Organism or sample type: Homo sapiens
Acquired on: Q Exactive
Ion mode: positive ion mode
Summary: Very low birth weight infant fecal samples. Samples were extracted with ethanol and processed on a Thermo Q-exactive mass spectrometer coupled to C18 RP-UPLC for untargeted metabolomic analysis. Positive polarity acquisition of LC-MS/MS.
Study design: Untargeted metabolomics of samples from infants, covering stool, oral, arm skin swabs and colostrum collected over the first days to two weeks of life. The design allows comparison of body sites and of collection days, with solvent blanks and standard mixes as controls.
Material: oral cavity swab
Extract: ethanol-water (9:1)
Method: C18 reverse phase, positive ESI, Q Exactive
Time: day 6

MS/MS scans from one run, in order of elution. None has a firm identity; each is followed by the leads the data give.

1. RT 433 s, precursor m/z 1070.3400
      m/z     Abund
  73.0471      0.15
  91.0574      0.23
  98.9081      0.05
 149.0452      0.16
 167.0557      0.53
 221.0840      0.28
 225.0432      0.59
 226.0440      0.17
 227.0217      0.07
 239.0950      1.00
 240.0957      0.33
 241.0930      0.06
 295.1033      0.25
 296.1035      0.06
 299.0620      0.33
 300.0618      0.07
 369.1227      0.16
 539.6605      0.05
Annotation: Reads as siloxane background ion.

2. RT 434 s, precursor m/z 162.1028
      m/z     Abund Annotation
  90.9768      0.07
  94.0649      0.02 C6H8N+ (loss of C3H4N2)
  95.0606      0.02 C5H7N2+ (loss of C4H5N)
 105.0336      0.13
 121.0162      0.02
 121.0760      0.04 C7H9N2+ (loss of C2H3N)
 122.0713      0.09 C6H8N3+ (loss of C3H4)
 122.0840      0.04 C7H10N2+•
 123.0789      0.04 C6H9N3+•
 135.0917      0.02 C8H11N2+ (loss of HCN)
 136.0867      0.03 C7H10N3+ (loss of C2H2)
 139.0264      0.02
 140.0816      0.02
 144.0555      0.01
 146.0713      0.01 C8H8N3+ (loss of CH4)
 146.0966      0.01
 147.0797      0.01 C8H9N3+•
 162.1026      1.00 C9H12N3+ precursor
Annotation: C9H12N3+; most likely C9H11N3 as [M+H]+. No structure assigned.

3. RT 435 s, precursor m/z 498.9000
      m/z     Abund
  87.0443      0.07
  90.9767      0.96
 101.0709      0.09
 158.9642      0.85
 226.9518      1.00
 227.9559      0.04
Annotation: Reads as salt cluster ion (C7H3O10F6Na6+).
